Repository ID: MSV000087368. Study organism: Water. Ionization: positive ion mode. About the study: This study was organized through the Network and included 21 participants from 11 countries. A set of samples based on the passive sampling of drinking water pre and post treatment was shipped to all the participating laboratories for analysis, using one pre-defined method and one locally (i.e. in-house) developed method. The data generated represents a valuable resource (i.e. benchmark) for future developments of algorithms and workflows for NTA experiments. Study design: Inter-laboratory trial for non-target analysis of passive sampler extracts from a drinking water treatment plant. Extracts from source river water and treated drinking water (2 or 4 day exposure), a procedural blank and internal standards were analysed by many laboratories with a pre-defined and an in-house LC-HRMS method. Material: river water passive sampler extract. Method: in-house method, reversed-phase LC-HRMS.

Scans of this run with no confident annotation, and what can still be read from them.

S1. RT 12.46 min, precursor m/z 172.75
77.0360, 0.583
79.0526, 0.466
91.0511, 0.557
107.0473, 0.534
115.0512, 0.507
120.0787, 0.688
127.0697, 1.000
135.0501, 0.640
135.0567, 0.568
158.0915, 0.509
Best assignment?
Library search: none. Formula: undetermined.

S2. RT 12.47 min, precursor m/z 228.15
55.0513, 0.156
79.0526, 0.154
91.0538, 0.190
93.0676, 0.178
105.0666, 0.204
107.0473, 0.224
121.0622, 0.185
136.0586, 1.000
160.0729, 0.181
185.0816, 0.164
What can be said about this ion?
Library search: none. Formula: undetermined.

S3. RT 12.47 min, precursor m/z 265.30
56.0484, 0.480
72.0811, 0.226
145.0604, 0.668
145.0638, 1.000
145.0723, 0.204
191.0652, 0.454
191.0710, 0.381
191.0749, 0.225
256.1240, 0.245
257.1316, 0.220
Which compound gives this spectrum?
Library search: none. Formula: undetermined.

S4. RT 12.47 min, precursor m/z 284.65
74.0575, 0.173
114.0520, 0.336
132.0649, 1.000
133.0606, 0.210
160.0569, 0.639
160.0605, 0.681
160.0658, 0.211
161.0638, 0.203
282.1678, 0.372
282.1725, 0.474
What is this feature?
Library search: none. Formula: undetermined.

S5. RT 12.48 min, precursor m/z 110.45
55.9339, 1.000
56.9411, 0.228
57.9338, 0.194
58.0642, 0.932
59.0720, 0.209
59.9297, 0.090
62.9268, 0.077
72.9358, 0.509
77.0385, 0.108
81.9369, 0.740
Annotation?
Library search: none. Formula: undetermined.

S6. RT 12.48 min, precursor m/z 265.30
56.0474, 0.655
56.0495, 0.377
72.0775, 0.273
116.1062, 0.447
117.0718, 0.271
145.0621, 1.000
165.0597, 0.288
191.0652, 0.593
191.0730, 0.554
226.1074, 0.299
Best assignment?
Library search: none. Formula: undetermined. Fragments with one fitting formula: 56.0495 C3H6N+.

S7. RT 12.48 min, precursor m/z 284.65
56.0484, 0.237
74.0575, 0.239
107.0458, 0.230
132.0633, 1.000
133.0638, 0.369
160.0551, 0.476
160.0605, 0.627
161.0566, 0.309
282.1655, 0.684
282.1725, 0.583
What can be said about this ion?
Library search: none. Formula: undetermined.

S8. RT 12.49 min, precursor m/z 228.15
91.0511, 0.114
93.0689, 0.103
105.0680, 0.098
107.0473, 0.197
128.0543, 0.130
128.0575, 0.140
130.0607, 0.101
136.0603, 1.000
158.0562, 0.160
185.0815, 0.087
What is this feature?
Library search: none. Formula: undetermined.

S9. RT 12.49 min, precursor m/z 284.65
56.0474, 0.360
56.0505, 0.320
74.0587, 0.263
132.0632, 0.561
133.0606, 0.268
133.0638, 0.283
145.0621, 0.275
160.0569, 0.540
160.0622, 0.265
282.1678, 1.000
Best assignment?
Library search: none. Formula: undetermined.

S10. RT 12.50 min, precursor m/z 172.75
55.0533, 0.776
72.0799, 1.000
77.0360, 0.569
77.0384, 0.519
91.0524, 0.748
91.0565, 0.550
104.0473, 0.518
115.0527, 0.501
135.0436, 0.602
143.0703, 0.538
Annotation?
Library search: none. Formula: undetermined.

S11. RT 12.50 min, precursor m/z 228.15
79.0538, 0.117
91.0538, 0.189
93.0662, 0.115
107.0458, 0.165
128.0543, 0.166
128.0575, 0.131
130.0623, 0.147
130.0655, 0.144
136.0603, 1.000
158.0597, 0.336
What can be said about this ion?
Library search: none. Formula: undetermined. Fragments with one fitting formula: 130.0655 C9H8N+, 79.0538 C6H7+.

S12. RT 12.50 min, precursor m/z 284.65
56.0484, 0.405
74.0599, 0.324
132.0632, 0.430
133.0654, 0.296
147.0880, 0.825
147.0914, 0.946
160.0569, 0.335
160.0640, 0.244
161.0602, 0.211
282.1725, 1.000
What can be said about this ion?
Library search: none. Formula: undetermined. Fragments with one fitting formula: 74.0599 C3H8NO+.

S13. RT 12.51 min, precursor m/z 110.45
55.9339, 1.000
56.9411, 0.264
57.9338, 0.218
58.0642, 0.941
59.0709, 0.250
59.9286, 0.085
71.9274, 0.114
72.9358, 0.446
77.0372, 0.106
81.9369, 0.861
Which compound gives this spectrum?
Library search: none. Formula: undetermined.

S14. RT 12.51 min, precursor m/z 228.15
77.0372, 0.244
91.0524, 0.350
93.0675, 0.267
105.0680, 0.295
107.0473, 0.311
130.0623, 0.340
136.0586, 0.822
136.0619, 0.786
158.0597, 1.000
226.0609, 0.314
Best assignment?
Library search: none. Formula: undetermined.

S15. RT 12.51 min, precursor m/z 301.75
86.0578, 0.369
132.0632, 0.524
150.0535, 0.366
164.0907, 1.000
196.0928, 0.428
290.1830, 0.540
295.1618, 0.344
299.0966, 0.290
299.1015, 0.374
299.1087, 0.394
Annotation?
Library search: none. Formula: undetermined.

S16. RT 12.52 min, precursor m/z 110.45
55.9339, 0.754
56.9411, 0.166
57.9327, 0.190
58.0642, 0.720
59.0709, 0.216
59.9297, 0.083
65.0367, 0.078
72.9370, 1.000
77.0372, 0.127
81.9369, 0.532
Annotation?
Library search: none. Formula: undetermined.

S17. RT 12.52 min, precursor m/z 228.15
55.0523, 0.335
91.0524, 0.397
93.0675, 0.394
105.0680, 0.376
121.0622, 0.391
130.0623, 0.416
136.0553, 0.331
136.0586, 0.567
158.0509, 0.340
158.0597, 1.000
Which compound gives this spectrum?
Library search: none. Formula: undetermined.

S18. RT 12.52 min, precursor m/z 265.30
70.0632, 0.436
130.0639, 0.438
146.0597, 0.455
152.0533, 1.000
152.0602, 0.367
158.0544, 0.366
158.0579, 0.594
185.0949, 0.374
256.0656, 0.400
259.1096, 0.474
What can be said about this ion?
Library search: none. Formula: undetermined.

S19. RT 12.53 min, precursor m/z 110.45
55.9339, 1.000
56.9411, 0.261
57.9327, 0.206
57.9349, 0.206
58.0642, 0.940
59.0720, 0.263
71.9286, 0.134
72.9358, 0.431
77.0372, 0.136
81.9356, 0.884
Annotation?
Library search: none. Formula: undetermined.

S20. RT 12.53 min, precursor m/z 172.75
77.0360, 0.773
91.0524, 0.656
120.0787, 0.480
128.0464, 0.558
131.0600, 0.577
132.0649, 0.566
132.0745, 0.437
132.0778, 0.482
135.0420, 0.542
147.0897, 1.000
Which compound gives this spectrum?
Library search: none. Formula: undetermined.

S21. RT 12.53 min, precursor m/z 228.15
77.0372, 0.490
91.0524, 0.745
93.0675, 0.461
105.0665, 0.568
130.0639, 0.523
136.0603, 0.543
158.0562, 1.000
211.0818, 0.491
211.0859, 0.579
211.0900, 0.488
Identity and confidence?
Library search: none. Formula: undetermined.

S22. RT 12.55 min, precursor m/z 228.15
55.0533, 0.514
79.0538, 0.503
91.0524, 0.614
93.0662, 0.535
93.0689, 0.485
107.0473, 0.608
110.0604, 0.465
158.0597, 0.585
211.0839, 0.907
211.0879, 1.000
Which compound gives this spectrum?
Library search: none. Formula: undetermined. Fragments with one fitting formula: 79.0538 C6H7+.

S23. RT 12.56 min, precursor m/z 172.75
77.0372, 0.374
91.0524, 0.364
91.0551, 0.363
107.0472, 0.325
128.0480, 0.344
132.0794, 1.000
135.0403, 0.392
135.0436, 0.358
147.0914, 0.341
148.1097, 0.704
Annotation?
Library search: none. Formula: undetermined.

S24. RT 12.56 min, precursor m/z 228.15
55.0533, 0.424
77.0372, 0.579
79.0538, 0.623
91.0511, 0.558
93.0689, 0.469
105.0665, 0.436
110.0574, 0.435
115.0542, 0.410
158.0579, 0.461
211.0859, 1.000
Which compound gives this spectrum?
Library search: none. Formula: undetermined. Fragments with one fitting formula: 115.0542 C9H7+, 79.0538 C6H7+.

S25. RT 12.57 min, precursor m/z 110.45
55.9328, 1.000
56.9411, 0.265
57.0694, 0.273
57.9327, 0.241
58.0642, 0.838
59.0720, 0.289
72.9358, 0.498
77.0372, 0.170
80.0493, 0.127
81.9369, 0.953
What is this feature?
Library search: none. Formula: undetermined.

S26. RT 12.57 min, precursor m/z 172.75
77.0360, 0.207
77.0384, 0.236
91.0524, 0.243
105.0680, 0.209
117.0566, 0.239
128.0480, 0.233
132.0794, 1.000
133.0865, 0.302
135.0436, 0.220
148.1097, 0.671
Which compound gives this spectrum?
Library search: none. Formula: undetermined.

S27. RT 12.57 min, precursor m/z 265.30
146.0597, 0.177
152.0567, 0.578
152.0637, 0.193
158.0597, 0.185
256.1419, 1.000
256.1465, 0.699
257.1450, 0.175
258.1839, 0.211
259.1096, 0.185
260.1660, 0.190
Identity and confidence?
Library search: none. Formula: undetermined.

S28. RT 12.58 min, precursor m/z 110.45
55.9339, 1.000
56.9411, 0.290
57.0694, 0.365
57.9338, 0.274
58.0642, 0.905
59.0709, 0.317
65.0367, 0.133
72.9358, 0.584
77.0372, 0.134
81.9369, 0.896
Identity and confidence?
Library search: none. Formula: undetermined.

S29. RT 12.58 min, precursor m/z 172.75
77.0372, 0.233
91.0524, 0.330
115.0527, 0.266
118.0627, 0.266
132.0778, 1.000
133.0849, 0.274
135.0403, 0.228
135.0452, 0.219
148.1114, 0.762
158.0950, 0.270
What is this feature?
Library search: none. Formula: undetermined.

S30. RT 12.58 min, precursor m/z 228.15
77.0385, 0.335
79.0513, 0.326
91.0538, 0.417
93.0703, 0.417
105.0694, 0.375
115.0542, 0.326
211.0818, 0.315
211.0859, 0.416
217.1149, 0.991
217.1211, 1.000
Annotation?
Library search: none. Formula: undetermined. Fragments with one fitting formula: 115.0542 C9H7+, 93.0703 C7H9+, 77.0385 C6H5+.

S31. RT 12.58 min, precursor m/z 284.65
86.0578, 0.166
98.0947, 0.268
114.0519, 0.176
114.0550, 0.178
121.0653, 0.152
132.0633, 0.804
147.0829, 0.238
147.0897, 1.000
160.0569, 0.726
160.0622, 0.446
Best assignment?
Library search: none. Formula: undetermined.

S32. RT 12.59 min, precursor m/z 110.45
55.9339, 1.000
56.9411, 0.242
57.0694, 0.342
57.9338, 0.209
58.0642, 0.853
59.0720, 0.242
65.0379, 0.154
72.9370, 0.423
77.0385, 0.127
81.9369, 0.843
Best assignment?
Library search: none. Formula: undetermined.

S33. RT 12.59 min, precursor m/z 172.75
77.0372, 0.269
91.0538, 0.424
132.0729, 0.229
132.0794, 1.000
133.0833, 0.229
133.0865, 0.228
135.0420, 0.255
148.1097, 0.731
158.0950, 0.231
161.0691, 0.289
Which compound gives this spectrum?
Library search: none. Formula: undetermined.

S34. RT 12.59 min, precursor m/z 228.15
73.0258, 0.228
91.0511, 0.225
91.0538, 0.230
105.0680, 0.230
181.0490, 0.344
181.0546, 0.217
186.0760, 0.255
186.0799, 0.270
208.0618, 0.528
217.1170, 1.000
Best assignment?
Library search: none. Formula: undetermined.
